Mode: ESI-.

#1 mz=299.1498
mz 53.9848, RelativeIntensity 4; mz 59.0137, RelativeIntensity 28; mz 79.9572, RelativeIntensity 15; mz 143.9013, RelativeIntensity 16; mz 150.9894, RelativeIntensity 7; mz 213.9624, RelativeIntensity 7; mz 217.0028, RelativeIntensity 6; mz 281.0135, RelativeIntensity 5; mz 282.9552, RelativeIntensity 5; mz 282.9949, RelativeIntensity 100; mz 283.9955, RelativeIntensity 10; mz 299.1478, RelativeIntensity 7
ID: Best ion formula, uncertain: C15H23O6-. This ion alone may not settle the call. The spectrum may be mixed. RT = 40 s Energy setting: 30.

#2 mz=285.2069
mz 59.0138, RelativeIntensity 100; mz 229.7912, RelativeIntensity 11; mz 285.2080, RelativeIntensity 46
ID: The ion is C16H29O4-. A better scan would help confirm this. The spectrum may be mixed. RT = 40 s Energy setting: 30.
Fragment ions: 59.0138 C2H3O2- | 285.2080 C16H29O4- precursor

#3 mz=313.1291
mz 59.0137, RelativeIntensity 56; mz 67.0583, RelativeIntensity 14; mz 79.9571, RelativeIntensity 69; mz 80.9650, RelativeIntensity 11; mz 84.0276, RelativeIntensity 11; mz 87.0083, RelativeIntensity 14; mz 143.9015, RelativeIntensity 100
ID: Best ion formula, uncertain: C15H21O7-. A better scan would help confirm this. Much of the strong signal is not assigned to this ion. The spectrum may be mixed. RT = 40 s Energy setting: 30.

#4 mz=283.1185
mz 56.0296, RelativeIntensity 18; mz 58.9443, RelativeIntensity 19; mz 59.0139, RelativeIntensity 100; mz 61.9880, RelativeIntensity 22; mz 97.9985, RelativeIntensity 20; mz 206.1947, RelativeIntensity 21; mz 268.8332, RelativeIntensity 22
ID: Best ion formula, uncertain: C14H19O6-. A better scan would help confirm this. The spectrum may be mixed. RT = 40 s Energy setting: 30.

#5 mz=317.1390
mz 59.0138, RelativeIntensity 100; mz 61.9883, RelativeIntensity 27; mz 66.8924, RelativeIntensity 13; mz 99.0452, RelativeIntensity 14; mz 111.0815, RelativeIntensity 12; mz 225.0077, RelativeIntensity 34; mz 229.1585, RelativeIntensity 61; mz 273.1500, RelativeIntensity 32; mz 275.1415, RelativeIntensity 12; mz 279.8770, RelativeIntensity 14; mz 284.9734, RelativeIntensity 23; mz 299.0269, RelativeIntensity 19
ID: Best ion formula, uncertain: C18H21O5-. A better scan would help confirm this. The spectrum may be mixed. RT = 40 s Energy setting: 30.

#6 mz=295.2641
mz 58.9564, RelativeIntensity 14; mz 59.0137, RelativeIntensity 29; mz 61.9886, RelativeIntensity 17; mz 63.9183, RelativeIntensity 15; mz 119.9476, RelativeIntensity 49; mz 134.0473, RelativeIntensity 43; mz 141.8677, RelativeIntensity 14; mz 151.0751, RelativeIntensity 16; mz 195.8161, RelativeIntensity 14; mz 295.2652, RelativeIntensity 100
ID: Best ion formula, uncertain: C19H35O2-. A better scan would help confirm this. The spectrum may be mixed. RT = 41 s Energy setting: 30.

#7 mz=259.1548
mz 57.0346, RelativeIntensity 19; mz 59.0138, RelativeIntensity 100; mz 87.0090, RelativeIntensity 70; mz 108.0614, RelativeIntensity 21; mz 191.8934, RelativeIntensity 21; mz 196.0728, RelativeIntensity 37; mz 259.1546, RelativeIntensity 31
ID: Best ion formula, uncertain: C13H23O5-. The spectrum may be mixed. RT = 41 s Energy setting: 30.
Fragment ions: 57.0346 C3H5O- | 59.0138 C2H3O2- | 87.0090 C3H3O3- | 259.1546 C13H23O5- precursor

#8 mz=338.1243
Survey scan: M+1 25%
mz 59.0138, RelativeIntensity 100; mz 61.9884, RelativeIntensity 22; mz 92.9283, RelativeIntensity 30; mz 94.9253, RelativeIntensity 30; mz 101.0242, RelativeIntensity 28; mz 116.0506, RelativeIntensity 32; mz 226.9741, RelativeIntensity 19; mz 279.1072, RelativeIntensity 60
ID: Best ion formula, uncertain: C16H20NO7-. This ion alone may not settle the call. RT = 41 s Energy setting: 30.
Fragment ions: 59.0138 C2H3O2- | 101.0242 C4H5O3- | 116.0506 C8H6N-

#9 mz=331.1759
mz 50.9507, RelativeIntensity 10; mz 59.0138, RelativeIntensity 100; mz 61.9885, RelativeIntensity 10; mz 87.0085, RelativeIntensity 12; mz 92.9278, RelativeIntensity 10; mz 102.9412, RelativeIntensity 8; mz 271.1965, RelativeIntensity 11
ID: Best ion formula, uncertain: C16H27O7-. The spectrum may be mixed. RT = 41 s Energy setting: 30.
Fragment ions: 59.0138 C2H3O2- | 87.0085 C3H3O3-

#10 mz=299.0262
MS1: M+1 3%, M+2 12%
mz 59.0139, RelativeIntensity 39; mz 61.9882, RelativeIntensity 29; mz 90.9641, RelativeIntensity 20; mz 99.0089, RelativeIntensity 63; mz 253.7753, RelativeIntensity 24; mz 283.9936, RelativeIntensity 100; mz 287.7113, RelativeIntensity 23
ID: No confident formula. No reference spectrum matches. RT = 41 s Energy setting: 30.

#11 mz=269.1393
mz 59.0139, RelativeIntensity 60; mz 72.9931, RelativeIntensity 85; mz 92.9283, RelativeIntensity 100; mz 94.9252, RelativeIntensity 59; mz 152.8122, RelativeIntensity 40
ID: Best ion formula, uncertain: C14H21O5-. A better scan would help confirm this. The spectrum may be mixed. RT = 41 s Energy setting: 30.

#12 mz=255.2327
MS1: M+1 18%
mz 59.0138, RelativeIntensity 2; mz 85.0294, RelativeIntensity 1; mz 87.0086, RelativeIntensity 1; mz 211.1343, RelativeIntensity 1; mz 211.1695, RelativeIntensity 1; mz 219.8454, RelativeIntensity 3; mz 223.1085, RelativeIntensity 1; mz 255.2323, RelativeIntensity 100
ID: The ion is C16H31O2-. RT = 41 s Energy setting: 30.

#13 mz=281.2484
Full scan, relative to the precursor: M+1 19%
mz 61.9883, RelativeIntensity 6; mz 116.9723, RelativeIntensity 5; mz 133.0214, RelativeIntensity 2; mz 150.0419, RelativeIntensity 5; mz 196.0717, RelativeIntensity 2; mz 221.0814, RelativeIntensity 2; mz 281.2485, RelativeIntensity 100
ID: Best ion formula, uncertain: C18H33O2-. A better scan would help confirm this. RT = 41 s Energy setting: 30.

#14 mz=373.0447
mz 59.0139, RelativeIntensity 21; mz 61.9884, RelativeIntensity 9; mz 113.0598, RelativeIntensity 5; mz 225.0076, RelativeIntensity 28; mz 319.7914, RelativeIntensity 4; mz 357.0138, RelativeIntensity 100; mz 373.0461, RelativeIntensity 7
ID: Ranked ion formulas (unconfirmed): C12H13N4O8S- 0.13. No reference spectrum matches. RT = 42 s Energy setting: 30.

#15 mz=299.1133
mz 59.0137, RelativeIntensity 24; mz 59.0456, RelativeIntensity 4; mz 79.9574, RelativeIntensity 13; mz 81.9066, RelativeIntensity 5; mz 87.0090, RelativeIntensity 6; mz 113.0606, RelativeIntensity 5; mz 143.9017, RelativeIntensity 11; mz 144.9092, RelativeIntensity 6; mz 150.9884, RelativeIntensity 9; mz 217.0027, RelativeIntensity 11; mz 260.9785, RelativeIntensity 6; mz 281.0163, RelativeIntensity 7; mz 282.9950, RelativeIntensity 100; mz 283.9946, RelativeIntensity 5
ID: Best ion formula, uncertain: C14H19O7-. This ion alone may not settle the call. The spectrum may be mixed. RT = 42 s Energy setting: 30.

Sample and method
Sample origin: Caenorhabditis elegans
Acquired on: Thermo Orbitrap ID-X Tribrid
Study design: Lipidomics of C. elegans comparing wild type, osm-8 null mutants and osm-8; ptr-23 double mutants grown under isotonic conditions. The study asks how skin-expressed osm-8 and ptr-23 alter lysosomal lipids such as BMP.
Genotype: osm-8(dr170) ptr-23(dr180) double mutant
Time: day 1 adult
Material: whole worms (day 1 adults)
Method: negative mode lipidomics, C18
Medium: NGM plates with OP50, 51 mM NaCl
Study: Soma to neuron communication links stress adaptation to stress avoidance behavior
